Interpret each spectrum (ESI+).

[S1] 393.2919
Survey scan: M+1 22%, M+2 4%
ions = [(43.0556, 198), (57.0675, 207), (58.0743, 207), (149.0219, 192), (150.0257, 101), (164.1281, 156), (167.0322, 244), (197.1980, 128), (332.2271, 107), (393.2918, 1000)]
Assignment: Ion formula probably C22H42NaO4+. A better scan would help confirm this. tR 19.9 min. Collision energy 20.

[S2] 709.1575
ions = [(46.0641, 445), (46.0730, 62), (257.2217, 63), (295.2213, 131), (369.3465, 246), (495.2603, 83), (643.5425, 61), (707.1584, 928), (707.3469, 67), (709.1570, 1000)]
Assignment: Fragments with one fitting formula: 46.0641 C2H8N+. Formula: undetermined. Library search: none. The spectrum may be mixed. tR 19.9 min. Collision energy 20.

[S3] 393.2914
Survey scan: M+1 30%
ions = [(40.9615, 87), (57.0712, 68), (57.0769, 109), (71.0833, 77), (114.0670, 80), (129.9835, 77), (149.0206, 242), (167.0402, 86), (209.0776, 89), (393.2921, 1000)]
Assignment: Tentatively Di(2-ethylhexyl) adipate, CCCCC(CC)COC(=O)CCCCC(=O)OCC(CC)CCCC or a related isomer (C22H42O4, [M+Na]+). A better scan would help confirm this. tR 20.0 min. Collision energy 20.
Assigned peaks: 393.2921: precursor; 71.0833: C5H11+; 57.0712: C4H9+
Structure candidates for C22H42O4 [M+Na]+, most likely first: Di(2-ethylhexyl) adipate, CCCCC(CC)COC(=O)CCCCC(=O)OCC(CC)CCCC 0.36; Dioctyl adipate, CCCCCCCCOC(=O)CCCCC(=O)OCCCCCCCC 0.06; bis(6-methylheptyl) hexanedioate, CC(C)CCCCCOC(=O)CCCCC(=O)OCCCCCC(C)C 0.04; something else 0.54

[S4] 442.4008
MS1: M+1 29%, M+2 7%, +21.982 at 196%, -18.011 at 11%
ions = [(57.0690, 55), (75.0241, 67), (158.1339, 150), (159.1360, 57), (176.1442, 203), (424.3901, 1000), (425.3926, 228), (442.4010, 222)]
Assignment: Precursor loses H2O to 424.3901. Candidate ion formulas, none certain: C30H52NO+, score 0.90. Top candidate: [M+H]+ of C30H51NO. Assuming C30H52NO+: fragments: 424.3901 C30H50N+, 176.1442 C12H18N+, 57.0690 C4H9+. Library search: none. tR 20.0 min. Collision energy 20.

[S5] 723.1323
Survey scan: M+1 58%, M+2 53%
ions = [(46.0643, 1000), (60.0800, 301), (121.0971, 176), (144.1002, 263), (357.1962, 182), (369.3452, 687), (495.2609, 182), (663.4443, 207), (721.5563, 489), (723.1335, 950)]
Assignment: Fragments with one fitting formula: 60.0800 C3H10N+, 46.0643 C2H8N+. Formula: undetermined. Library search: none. tR 20.0 min. Collision energy 20.

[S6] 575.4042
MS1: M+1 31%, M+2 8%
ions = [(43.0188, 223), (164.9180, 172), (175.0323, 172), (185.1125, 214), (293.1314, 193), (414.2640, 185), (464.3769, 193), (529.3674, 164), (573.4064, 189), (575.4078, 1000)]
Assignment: Precursor loses C2H6O to 529.3674. Fragments with one fitting formula: 43.0188 C2H3O+. Formula: undetermined. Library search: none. tR 20.0 min. Collision energy 20.

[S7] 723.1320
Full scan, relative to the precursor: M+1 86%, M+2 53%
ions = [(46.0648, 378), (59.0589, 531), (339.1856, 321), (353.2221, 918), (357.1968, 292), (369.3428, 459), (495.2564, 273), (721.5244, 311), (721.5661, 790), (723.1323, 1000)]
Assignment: Fragments with one fitting formula: 59.0589 C2H7N2+, 46.0648 C2H8N+. Formula: undetermined. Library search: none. tR 20.0 min. Collision energy 20.

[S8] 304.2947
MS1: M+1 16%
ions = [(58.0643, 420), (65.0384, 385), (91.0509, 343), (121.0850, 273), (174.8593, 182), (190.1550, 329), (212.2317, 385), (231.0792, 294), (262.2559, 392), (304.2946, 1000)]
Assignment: Composition C21H38N+; not identified further. A better scan would help confirm this. Some main peaks are unassigned, so the spectrum may be mixed. tR 19.9 min. Collision energy 20.

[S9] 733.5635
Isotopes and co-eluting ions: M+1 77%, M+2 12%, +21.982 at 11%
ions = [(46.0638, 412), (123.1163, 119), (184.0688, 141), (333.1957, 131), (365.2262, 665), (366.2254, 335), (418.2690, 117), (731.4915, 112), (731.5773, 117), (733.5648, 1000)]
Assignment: Fragments with one fitting formula: 46.0638 C2H8N+. Formula: undetermined. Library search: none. tR 19.9 min. Collision energy 20.

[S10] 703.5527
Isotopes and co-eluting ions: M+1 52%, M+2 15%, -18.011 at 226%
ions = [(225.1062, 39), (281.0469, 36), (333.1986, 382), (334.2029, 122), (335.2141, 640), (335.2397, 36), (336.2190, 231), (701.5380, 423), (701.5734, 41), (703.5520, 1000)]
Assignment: Likely formula C45H76O4 ([M+Na]+, ion C45H76NaO4+). A better scan would help confirm this. tR 19.9 min. Collision energy 20.
Assigned peaks: 703.5520: precursor; 335.2141: C18H32NaO4+; 333.1986: C18H30NaO4+; 225.1062: C10H18NaO4+

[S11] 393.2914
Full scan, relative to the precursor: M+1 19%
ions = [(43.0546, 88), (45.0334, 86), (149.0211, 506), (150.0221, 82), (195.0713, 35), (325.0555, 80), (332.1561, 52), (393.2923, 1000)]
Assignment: Tentatively Di(2-ethylhexyl) adipate, CCCCC(CC)COC(=O)CCCCC(=O)OCC(CC)CCCC or a related isomer (C22H42O4, [M+Na]+). Likely class: Fatty Acyls. A better scan would help confirm this. tR 20.0 min. Collision energy 20.
Assigned peaks: 393.2923: precursor; 45.0334: C2H5O+; 43.0546: C3H7+
Structure candidates for C22H42O4 [M+Na]+, most likely first: Di(2-ethylhexyl) adipate, CCCCC(CC)COC(=O)CCCCC(=O)OCC(CC)CCCC 0.36; Dioctyl adipate, CCCCCCCCOC(=O)CCCCC(=O)OCCCCCCCC 0.06; bis(6-methylheptyl) hexanedioate, CC(C)CCCCCOC(=O)CCCCC(=O)OCCCCCC(C)C 0.04; something else 0.54

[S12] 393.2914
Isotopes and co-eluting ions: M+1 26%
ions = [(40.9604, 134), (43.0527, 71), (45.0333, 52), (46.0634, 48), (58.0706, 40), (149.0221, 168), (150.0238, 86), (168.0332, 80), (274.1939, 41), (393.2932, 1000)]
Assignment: Ion formula probably C22H42NaO4+. A better scan would help confirm this. tR 20.0 min. Collision energy 20.

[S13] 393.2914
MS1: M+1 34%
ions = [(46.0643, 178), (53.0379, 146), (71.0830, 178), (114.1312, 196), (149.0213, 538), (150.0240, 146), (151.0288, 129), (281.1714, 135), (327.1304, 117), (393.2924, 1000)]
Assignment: Ion formula probably C22H42NaO4+. A better scan would help confirm this. tR 19.9 min. Collision energy 20.

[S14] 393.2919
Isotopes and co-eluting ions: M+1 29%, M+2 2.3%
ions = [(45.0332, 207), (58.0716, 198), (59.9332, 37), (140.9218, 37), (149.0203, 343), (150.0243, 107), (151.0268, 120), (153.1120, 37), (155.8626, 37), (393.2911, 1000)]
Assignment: Ion formula probably C22H42NaO4+. A better scan would help confirm this. tR 20.0 min. Collision energy 20.

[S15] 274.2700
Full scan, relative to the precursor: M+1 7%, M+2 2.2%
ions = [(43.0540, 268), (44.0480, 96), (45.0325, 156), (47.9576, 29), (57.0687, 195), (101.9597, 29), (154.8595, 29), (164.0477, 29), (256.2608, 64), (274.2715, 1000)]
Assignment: Composition C16H36NO2+; not identified further. A better scan would help confirm this. tR 19.9 min. Collision energy 20.
Assigned peaks: 274.2715: precursor; 256.2608: C16H34NO+ (loss of H2O); 57.0687: C4H9+; 45.0325: C2H5O+; 43.0540: C3H7+

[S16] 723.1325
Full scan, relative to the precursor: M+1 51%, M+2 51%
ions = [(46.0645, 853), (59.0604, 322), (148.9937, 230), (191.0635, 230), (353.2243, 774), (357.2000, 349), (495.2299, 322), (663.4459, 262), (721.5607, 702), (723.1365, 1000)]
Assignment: Fragments with one fitting formula: 59.0604 C2H7N2+, 46.0645 C2H8N+. Formula: undetermined. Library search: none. tR 19.9 min. Collision energy 20.

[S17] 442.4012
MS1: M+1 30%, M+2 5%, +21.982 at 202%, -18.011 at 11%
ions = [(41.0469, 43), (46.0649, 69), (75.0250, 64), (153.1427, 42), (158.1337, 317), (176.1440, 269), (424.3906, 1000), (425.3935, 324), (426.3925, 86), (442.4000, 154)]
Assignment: Precursor loses H2O to 424.3906. Fragments with one fitting formula: 46.0649 C2H8N+. Formula: undetermined. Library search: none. tR 20.0 min. Collision energy 20.

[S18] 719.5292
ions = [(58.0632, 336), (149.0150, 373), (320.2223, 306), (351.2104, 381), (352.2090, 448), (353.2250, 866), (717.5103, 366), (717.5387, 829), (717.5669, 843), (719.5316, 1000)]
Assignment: Fragments with one fitting formula: 58.0632 C3H8N+. Formula: undetermined. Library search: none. tR 20.0 min. Collision energy 20.

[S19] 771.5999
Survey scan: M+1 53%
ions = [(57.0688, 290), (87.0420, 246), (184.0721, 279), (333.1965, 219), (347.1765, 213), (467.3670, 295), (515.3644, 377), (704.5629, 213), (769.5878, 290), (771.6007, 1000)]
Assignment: Fragments with one fitting formula: 87.0420 C4H7O2+, 57.0688 C4H9+. Formula: undetermined. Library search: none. tR 20.0 min. Collision energy 20.

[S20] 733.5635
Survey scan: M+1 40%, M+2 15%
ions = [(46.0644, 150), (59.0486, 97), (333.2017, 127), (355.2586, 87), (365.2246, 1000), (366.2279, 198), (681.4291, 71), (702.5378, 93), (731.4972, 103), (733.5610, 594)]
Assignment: Fragments with one fitting formula: 59.0486 C3H7O+, 46.0644 C2H8N+. Formula: undetermined. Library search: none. tR 19.9 min. Collision energy 20.

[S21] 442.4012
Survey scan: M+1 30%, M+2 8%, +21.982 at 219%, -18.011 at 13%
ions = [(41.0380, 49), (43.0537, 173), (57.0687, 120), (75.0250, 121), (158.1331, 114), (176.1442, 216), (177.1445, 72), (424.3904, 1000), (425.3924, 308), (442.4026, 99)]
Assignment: Precursor loses H2O to 424.3904. Fragments with one fitting formula: 57.0687 C4H9+, 43.0537 C3H7+. Formula: undetermined. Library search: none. tR 19.9 min. Collision energy 20.

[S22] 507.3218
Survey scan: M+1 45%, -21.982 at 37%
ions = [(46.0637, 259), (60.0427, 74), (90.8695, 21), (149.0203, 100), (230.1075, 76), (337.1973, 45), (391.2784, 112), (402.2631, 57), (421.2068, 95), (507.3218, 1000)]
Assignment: Fragments with one fitting formula: 60.0427 C2H6NO+, 46.0637 C2H8N+. Formula: undetermined. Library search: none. tR 20.0 min. Collision energy 20.

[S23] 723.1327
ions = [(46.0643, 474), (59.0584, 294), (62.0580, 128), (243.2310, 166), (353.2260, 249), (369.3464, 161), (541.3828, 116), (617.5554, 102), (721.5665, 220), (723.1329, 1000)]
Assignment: Fragments with one fitting formula: 62.0580 C2H8NO+, 59.0584 C2H7N2+, 46.0643 C2H8N+. Formula: undetermined. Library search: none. The spectrum may be mixed. tR 19.9 min. Collision energy 20.

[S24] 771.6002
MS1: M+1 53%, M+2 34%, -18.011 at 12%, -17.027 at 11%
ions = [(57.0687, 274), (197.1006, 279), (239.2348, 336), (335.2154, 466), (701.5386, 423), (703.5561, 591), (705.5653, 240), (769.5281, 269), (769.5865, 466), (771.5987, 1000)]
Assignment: Fragments with one fitting formula: 57.0687 C4H9+. Formula: undetermined. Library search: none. tR 20.0 min. Collision energy 20.

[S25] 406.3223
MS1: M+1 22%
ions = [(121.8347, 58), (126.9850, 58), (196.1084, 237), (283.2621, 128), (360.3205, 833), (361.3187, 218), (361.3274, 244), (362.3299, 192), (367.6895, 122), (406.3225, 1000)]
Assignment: Precursor loses CO2 to 362.3299, CH2O2 to 360.3205. Formula: undetermined. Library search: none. tR 20.0 min. Collision energy 20.

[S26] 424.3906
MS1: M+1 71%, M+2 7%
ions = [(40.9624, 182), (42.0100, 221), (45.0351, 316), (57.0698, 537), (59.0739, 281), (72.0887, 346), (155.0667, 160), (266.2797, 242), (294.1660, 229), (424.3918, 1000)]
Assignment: Fragments with one fitting formula: 57.0698 C4H9+, 45.0351 C2H5O+. Formula: undetermined. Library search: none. tR 20.0 min. Collision energy 20.

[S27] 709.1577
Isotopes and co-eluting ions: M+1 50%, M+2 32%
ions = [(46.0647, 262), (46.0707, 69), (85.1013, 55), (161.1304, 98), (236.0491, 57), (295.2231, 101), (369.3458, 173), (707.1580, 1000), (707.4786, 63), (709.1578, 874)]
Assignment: Fragments with one fitting formula: 85.1013 C6H13+, 46.0647 C2H8N+. Formula: undetermined. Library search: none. tR 19.9 min. Collision energy 20.

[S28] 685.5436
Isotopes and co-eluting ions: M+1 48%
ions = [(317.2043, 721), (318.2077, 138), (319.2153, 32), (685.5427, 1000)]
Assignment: Likely formula C45H74O3 ([M+Na]+, ion C45H74NaO3+). tR 19.9 min. Collision energy 20.
Assigned peaks: 685.5427: precursor; 317.2043: C18H30NaO3+

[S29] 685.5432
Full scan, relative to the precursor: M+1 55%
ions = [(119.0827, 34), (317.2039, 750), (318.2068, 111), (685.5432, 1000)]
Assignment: Likely the lipid CE 18:3;O (C45H74O3, [M+Na]+). tR 20.0 min. Collision energy 20.
Assigned peaks: 685.5432: precursor; 317.2039: C18H30NaO3+

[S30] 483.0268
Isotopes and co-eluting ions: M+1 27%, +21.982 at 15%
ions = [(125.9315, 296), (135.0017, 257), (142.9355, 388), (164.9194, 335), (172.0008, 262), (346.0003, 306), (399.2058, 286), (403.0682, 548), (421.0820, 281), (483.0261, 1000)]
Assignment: Formula: undetermined. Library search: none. tR 19.9 min. Collision energy 20.

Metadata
Organism: Homo sapiens
Acquired on: Bruker TIMS tof MS
Study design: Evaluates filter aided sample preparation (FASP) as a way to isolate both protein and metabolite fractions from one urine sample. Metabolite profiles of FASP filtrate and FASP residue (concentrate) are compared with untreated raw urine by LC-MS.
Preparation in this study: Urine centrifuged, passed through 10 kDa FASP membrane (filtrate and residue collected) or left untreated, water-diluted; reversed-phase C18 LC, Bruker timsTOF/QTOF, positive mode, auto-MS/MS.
This injection: extract: untreated raw urine; material: urine; sample source: Urine; chromatography: Reversed phase; Bruker Intensity Solo 1.8 C18-2 (2.1 × 100 mm 1.8 μm 90 Å)
Data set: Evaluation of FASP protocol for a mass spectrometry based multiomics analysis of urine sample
